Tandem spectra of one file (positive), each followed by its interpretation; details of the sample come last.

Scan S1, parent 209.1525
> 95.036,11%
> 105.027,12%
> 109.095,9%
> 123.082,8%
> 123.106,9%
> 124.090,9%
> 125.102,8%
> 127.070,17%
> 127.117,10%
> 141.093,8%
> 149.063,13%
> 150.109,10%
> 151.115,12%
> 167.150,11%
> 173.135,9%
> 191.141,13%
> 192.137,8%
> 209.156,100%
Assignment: Best ion formula, uncertain: C13H21O2+. This scan alone may not settle the call. Retention time: 457 s.

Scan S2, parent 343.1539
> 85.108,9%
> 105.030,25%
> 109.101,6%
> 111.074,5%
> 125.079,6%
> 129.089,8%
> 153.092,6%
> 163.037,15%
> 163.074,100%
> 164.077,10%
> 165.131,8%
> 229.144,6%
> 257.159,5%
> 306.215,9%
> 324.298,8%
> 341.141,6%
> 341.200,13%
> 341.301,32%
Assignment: Tentatively Di(propylene glycol) dibenzoate, CC(COCC(C)OC(=O)c1ccccc1)OC(=O)c1ccccc1 (C20H22O5, [M+H]+). Retention time: 468 s.
Possible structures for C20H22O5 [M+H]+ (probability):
Di(propylene glycol) dibenzoate, CC(COCC(C)OC(=O)c1ccccc1)OC(=O)c1ccccc1 63%
2-(2-benzoyloxypropoxy)propyl benzoate, CC(COC(=O)c1ccccc1)OCC(C)OC(=O)c1ccccc1 8%
3-(3-benzoyloxypropoxy)propyl benzoate, O=C(OCCCOCCCOC(=O)c1ccccc1)c1ccccc1 6%
none of these 23%
Peak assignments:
163.074 C10H11O2+
153.092 C9H13O2+
129.089 C7H13O2+
109.101 C8H13+

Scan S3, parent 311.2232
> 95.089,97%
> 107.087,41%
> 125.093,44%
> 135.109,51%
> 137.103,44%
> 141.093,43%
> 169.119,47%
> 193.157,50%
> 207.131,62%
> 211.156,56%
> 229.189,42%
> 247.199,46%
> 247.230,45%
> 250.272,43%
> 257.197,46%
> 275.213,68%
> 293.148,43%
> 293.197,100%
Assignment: Small ions: 141.093 C8H13O2+, 107.087 C8H11+. Retention time: 484 s.

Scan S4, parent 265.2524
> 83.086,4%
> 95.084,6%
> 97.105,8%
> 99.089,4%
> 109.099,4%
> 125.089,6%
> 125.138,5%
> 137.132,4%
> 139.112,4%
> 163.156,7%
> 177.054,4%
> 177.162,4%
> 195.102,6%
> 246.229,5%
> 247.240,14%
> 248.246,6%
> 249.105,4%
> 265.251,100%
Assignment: The ion is C18H33O+. Retention time: 465 s.

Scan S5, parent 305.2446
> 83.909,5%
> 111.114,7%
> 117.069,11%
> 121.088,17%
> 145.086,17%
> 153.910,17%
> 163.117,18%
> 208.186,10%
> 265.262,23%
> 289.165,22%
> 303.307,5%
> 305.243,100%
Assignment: The ion is C18H34NaO2+. This ion alone may not settle the call. Retention time: 465 s.

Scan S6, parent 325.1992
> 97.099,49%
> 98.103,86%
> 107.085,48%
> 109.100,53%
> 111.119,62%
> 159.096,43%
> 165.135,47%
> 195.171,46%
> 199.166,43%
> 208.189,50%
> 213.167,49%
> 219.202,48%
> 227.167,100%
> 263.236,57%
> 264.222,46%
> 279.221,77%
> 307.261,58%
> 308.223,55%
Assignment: Small ions: 97.099 C7H13+. Retention time: 460 s.

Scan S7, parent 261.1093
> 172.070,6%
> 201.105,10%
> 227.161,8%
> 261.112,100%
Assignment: Best ion formula, uncertain: C13H18NaO4+. This ion alone may not settle the call. Retention time: 485 s.

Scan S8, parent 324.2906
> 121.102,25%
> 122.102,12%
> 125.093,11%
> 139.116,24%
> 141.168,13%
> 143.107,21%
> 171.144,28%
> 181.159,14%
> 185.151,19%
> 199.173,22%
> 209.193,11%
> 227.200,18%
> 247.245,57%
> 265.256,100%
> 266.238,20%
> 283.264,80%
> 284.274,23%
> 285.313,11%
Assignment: Best ion formula, uncertain: C20H38NO2+. This scan alone may not settle the call. Retention time: 466 s.

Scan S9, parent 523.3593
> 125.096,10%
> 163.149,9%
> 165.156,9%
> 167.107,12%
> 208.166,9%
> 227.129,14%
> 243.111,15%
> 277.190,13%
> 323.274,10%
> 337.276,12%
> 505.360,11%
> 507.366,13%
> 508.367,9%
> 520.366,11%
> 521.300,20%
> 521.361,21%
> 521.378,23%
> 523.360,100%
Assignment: The ion is C28H52NaO7+. This ion alone may not settle the call. Retention time: 468 s.

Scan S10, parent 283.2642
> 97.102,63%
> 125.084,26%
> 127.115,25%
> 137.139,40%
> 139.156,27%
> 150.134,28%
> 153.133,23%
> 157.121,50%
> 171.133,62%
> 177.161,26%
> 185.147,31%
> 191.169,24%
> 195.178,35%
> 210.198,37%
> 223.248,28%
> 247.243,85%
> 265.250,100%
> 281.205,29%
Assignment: Best ion formula, uncertain: C18H35O2+. Retention time: 474 s.

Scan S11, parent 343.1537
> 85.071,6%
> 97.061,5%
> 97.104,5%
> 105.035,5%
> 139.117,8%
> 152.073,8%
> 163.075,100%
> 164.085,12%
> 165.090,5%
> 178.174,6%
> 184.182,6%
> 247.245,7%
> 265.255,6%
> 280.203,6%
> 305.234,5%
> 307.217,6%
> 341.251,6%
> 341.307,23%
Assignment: Likely Di(propylene glycol) dibenzoate, CC(COCC(C)OC(=O)c1ccccc1)OC(=O)c1ccccc1 (C20H22O5, [M+H]+). Retention time: 467 s.
Possible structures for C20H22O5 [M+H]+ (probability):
Di(propylene glycol) dibenzoate, CC(COCC(C)OC(=O)c1ccccc1)OC(=O)c1ccccc1 83%
2-(2-benzoyloxypropoxy)propyl benzoate, CC(COC(=O)c1ccccc1)OCC(C)OC(=O)c1ccccc1 4%
none of these 13%
Peak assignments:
163.075 C10H11O2+ (*CC(C)OC(=O)c1ccccc1)
105.035 C7H5O+ benzoyl

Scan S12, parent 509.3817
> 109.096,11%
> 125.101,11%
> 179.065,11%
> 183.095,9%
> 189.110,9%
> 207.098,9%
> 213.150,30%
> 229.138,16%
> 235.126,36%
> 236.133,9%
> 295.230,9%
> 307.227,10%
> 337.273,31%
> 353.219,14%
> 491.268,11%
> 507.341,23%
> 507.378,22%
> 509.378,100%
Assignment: Best ion formula, uncertain: C30H53O6+. This scan alone may not settle the call. Retention time: 473 s.

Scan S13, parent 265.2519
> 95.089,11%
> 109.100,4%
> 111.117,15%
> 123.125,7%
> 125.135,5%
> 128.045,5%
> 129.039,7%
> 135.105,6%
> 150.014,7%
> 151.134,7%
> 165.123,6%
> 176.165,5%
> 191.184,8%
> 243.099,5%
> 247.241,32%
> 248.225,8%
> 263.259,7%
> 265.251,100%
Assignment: Best ion formula, uncertain: C18H33O+. Retention time: 466 s.

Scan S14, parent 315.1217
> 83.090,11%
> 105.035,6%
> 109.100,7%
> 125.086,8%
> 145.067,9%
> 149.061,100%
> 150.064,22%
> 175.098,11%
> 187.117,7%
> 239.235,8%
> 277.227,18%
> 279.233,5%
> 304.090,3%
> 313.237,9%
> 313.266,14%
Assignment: Likely Diethylene glycol dibenzoate, O=C(OCCOCCOC(=O)c1ccccc1)c1ccccc1 (C18H18O5, [M+H]+). This scan alone may not settle the call. Retention time: 484 s.
Possible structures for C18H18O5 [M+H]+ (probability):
Diethylene glycol dibenzoate, O=C(OCCOCCOC(=O)c1ccccc1)c1ccccc1 87%
none of these 13%
Peak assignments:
149.061 C9H9O2+ (*CCOC(=O)c1ccccc1)
109.100 C8H13+
105.035 C7H5O+ benzoyl

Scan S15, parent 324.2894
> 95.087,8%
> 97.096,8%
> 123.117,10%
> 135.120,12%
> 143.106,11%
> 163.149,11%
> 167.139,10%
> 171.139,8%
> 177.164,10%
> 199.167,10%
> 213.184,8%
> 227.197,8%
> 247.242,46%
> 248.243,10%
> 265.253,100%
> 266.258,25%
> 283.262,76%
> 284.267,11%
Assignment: Best ion formula, uncertain: C20H38NO2+. Retention time: 463 s.
Peak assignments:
283.262 C18H35O2+ loss of C2H3N
265.253 C18H33O+ loss of C2H5NO
247.242 C18H31+ loss of C2H7NO2
213.184 C13H25O2+
199.167 C12H23O2+
177.164 C13H21+
171.139 C10H19O2+
163.149 C12H19+
143.106 C8H15O2+
123.117 C9H15+
95.087 C7H11+

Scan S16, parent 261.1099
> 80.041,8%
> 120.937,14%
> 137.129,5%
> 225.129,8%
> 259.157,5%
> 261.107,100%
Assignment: Best ion formula, uncertain: C13H18NaO4+. This ion alone may not settle the call. Retention time: 481 s.

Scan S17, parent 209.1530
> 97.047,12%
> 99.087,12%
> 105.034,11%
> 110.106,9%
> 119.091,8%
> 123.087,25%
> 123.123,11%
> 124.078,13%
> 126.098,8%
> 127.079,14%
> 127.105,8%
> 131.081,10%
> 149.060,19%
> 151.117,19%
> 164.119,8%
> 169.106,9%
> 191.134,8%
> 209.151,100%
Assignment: Best ion formula, uncertain: C13H21O2+. This scan alone may not settle the call. Retention time: 462 s.

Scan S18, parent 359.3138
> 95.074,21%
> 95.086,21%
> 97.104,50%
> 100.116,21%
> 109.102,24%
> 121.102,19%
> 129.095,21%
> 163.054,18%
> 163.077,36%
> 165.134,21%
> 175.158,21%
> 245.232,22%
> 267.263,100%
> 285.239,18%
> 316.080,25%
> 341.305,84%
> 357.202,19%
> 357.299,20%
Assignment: Best ion formula, uncertain: C21H43O4+. Some main peaks are unassigned, so the spectrum may be mixed. Retention time: 469 s.

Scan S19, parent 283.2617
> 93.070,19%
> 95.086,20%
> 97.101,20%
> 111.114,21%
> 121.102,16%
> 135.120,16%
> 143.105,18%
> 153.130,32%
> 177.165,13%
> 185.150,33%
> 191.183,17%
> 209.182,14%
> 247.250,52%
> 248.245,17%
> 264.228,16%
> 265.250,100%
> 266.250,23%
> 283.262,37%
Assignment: The ion is C18H35O2+. Some main peaks are unassigned, so the spectrum may be mixed. Retention time: 470 s.

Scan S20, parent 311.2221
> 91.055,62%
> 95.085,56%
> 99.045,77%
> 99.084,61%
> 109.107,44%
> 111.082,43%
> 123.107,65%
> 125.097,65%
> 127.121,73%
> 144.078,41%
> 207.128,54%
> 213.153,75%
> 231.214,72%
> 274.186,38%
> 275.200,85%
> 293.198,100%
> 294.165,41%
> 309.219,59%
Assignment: Losses from the precursor: 2 H2O to 275.200. Small ions: 127.121 C7H15N2+, 111.082 C7H11O+. Retention time: 482 s.

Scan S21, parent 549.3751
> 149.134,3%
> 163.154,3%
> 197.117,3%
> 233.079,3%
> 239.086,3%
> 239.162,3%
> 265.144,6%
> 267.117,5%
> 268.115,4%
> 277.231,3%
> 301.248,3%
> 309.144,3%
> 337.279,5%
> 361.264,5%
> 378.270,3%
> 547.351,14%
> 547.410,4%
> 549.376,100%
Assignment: The ion is C30H54NaO7+. This ion alone may not settle the call. Retention time: 472 s.

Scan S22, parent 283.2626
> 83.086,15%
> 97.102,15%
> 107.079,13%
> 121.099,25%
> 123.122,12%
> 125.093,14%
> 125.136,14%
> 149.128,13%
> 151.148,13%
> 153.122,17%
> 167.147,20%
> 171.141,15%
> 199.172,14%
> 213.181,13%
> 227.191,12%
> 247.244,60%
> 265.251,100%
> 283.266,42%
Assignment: Tentatively the lipid FA 18:1 (C18H34O2, [M+H]+). Retention time: 460 s.

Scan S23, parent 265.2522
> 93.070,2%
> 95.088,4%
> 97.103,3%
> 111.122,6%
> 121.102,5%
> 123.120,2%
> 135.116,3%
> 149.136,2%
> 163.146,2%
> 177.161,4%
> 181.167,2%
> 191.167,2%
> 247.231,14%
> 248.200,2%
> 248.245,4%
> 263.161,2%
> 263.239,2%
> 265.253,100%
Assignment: The ion is C18H33O+. This scan alone may not settle the call. Retention time: 463 s.

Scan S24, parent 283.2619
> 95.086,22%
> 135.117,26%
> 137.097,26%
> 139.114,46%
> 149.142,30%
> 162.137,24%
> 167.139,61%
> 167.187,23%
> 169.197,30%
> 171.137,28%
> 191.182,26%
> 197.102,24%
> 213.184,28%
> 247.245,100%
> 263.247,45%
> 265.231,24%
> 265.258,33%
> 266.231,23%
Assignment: Best ion formula, uncertain: C18H35O2+. This scan alone may not settle the call. Some main peaks are unassigned, so the spectrum may be mixed. Retention time: 481 s.

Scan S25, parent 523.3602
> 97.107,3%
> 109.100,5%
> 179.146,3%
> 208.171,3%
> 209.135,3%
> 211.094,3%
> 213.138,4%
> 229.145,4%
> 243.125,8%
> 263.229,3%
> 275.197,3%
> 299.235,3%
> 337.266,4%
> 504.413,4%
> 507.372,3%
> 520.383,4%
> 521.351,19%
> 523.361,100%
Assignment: The ion is C28H52NaO7+. This ion alone may not settle the call. Retention time: 466 s.

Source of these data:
Source given for the study: environmental samples
Acquired on: maXis
Study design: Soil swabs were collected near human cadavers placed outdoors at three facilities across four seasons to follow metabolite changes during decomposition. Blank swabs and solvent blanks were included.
Run details: method: reverse phase C18, positive ESI, maXis II; treatment: cadaver decomposition; setting: semi-arid steppe facility; material: soil swab near human cadaver
Title: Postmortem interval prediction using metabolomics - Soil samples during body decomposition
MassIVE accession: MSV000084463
